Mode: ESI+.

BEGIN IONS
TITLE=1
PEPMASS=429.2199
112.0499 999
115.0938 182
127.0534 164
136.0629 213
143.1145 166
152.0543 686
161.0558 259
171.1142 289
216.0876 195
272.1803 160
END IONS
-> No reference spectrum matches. Formula: undetermined. Fragments with one fitting formula: 127.0534 C10H7+. RT 178 s.

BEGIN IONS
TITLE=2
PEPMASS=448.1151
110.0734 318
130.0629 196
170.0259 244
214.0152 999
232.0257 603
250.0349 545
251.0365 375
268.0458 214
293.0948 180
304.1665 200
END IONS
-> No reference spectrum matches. Candidate ion formulas, none certain: C20H22N3O7S+ (82% of fragment height). RT 251 s.

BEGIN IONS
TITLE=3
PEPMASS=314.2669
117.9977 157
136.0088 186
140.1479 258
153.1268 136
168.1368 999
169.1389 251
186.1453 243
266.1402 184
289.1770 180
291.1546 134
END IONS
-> The ion is C18H36NO3+. Much of the strong signal is not assigned to this ion. RT 316 s.

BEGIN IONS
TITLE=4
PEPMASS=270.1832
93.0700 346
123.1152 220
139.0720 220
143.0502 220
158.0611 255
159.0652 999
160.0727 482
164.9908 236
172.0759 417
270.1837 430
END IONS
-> C18H24NO+; most likely C18H23NO as [M+H]+. No structure assigned. Much of the strong signal is not assigned to this ion. RT 326 s.

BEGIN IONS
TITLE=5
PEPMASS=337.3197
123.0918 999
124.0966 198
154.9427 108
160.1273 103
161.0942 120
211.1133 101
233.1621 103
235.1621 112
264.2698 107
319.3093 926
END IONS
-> C21H41N2O+; most likely C21H40N2O as [M+H]+. No structure assigned. Estimated probability 0.77. RT 415 s.
Peak formulas, by exact mass: m/z 319.3093 C21H39N2+ | m/z 123.0918 C7H11N2+

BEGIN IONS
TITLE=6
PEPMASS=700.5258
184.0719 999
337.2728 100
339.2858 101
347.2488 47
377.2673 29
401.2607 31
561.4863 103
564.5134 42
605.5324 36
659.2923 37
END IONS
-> Tentative composition C39H75NO7P+. Likely class: Glycerophospholipids. Estimated probability 0.58. RT 460 s.
Peak formulas, by exact mass: m/z 564.5134 C32H71NO4P+ | m/z 561.4863 C36H65O4+ | m/z 339.2858 C21H39O3+ | m/z 337.2728 C21H37O3+ | m/z 184.0719 C5H15NO4P+

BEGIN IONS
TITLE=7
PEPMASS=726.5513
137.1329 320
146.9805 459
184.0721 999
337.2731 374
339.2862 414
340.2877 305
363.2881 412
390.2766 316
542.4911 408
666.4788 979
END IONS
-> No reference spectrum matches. Formula: undetermined. Fragments with one fitting formula: 137.1329 C10H17+. RT 530 s.

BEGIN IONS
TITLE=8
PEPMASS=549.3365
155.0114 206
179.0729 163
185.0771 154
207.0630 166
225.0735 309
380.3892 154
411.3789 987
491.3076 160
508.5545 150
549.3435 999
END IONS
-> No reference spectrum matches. Formula: undetermined. RT 541 s.

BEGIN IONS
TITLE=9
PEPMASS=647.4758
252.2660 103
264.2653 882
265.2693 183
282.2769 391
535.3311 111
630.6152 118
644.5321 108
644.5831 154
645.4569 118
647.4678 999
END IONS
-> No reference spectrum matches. Formula: undetermined. RT 595 s.

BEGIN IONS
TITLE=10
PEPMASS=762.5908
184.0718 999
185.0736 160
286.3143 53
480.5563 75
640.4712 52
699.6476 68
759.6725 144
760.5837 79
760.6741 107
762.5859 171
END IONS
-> Tentatively the lipid PC 34:0 (C42H84NO8P, [M+H]+). This scan alone may not settle the call. Estimated probability 0.68. RT 715 s.
Peak formulas, by exact mass: m/z 184.0718 C5H15NO4P+

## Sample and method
Source: Homo sapiens
MS platform: maXis
Run details: treatment: culture in medium at set pH; dose: pH 8; clinical group: cystic fibrosis; material: cystic fibrosis sputum
Study: WinCF pH Experiment Dec 2015
Accession: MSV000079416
